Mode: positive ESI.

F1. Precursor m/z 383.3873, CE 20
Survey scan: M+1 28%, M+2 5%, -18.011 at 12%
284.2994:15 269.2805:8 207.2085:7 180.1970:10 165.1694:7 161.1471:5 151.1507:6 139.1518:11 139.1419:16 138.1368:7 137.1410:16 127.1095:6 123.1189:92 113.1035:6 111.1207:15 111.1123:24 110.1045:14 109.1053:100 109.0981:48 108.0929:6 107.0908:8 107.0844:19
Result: Tentative composition C25H51O2+. This scan alone may not settle the call. Much of the strong signal is not assigned to this ion. Retention time: 3.4 min.

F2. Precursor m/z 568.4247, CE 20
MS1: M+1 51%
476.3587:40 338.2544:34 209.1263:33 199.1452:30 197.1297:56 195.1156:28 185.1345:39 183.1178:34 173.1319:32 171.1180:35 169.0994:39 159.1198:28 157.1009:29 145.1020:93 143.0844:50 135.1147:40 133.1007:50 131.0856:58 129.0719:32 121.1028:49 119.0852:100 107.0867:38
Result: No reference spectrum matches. No confident formula. Fragments with one fitting formula: 171.1180 C13H15+, 157.1009 C12H13+, 145.1020 C11H13+, 131.0856 C10H11+, 119.0852 C9H11+, 107.0867 C8H11+. Retention time: 3.4 min.

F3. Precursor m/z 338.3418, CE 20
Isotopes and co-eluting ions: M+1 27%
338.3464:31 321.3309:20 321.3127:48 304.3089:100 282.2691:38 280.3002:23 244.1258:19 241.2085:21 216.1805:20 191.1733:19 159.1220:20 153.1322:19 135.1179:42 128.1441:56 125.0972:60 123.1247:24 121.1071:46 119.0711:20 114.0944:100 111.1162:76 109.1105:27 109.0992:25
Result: Tentative composition C22H44NO+. This scan alone may not settle the call. Much of the strong signal is not assigned to this ion. Retention time: 3.4 min.

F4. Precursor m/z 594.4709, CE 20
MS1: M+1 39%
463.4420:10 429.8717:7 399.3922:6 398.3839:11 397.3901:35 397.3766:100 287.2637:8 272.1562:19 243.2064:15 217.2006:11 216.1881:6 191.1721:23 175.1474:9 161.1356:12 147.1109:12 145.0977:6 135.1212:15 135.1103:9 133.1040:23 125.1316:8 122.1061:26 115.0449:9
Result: Ion formula C35H64NO6+; adduct and structure open. This scan alone may not settle the call. Retention time: 3.5 min.

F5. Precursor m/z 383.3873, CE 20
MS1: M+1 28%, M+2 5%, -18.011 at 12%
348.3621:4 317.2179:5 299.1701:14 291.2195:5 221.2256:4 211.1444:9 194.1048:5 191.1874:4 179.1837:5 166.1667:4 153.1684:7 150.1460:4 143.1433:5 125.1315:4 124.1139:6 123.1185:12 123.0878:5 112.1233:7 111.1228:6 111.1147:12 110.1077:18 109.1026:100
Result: Tentative composition C25H51O2+. This scan alone may not settle the call. Retention time: 3.5 min.

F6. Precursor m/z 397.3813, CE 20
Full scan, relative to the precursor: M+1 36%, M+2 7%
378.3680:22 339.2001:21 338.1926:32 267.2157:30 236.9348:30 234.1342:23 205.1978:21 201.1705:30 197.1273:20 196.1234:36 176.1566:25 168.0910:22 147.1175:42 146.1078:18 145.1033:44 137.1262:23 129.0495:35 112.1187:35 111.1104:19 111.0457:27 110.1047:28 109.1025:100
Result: Tentative composition C29H49+. This scan alone may not settle the call. Much of the strong signal is not assigned to this ion. Retention time: 3.5 min.

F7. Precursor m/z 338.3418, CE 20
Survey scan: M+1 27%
282.1286:49 221.1073:57 145.1074:62 121.1023:100 107.0850:78[C8H11+]
Result: Tentative composition C22H44NO+. This scan alone may not settle the call. Retention time: 3.5 min.

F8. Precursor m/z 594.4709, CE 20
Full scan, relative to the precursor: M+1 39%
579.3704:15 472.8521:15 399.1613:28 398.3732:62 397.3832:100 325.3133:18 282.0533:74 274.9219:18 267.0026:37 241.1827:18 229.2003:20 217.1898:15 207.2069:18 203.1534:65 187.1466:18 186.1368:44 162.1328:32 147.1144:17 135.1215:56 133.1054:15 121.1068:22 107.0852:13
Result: [M+NH4]+ of C35H60O6; a weak lead is Daucosterol, CCC(CCC(C)C1CCC2C3CC=C4CC(OC5OC(CO)C(O)C(O)C5O)CCC4(C)C3CCC12C)C(C)C or something close to it. Retention time: 3.5 min.

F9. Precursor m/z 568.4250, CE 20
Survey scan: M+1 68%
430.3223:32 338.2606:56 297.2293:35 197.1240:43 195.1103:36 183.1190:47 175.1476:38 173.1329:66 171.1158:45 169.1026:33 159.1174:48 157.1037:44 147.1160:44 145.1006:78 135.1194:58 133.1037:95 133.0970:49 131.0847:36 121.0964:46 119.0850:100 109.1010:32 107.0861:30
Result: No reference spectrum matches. No confident formula. Fragments with one fitting formula: 173.1329 C13H17+, 159.1174 C12H15+, 119.0850 C9H11+, 109.1010 C8H13+, 107.0861 C8H11+. Retention time: 3.5 min.

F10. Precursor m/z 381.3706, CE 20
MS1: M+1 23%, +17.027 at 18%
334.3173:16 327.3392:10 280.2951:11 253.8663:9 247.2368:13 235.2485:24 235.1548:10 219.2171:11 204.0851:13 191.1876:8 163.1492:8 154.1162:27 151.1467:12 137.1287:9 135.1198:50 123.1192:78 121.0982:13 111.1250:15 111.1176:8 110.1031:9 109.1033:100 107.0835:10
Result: Tentative composition C25H49O2+. This scan alone may not settle the call. Much of the strong signal is not assigned to this ion. Retention time: 3.5 min.

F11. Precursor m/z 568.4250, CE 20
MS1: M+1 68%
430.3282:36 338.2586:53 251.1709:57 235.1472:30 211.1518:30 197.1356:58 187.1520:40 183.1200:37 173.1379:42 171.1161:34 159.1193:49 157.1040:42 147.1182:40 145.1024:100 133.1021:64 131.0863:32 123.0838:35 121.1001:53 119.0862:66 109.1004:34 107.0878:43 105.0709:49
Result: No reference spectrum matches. No confident formula. Fragments with one fitting formula: 145.1024 C11H13+, 131.0863 C10H11+, 119.0862 C9H11+, 105.0709 C8H9+. Retention time: 3.5 min.

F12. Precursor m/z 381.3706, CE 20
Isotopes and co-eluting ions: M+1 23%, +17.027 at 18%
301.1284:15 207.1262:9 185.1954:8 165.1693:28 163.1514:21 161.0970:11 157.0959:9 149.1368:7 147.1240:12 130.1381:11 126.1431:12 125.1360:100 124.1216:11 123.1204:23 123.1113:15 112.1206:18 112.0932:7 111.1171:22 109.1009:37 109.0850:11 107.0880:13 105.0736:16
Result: Tentative composition C25H49O2+. Much of the strong signal is not assigned to this ion. Retention time: 3.5 min.

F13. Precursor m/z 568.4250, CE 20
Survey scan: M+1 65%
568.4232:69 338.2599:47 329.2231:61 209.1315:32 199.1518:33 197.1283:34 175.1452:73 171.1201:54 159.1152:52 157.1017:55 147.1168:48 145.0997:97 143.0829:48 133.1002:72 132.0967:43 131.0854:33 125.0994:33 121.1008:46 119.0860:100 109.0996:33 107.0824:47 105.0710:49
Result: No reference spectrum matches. No confident formula. Fragments with one fitting formula: 157.1017 C12H13+, 147.1168 C11H15+, 131.0854 C10H11+, 119.0860 C9H11+, 105.0710 C8H9+. Retention time: 3.5 min.

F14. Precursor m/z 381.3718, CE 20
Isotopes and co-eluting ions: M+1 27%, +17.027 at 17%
291.3237:24 271.1655:16 243.2089:17 179.1796:13[C13H23+] 163.0598:16 157.1090:18 123.1160:42 122.1058:35 115.0511:33 113.0972:20[C7H13O+] 111.1160:52[C8H15+] 110.1053:13 109.1021:100[C8H13+] 109.0943:38
Result: Tentative composition C25H49O2+. This scan alone may not settle the call. Retention time: 3.5 min.

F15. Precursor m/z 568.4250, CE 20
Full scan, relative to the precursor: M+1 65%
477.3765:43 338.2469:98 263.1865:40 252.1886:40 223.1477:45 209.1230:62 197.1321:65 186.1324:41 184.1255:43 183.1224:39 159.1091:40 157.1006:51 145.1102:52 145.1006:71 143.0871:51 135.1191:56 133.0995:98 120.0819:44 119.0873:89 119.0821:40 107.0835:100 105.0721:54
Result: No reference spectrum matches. No confident formula. Fragments with one fitting formula: 145.1006 C11H13+, 120.0819 C8H10N+. Possible markers: 120.0819 (phenylalanine immonium). Retention time: 3.5 min.

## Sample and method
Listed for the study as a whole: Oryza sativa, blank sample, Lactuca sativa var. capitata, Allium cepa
Acquired on: Waters Xevo G2 Q-Tof
Sample: organism: Laurus nobilis; tissue: leaf
Data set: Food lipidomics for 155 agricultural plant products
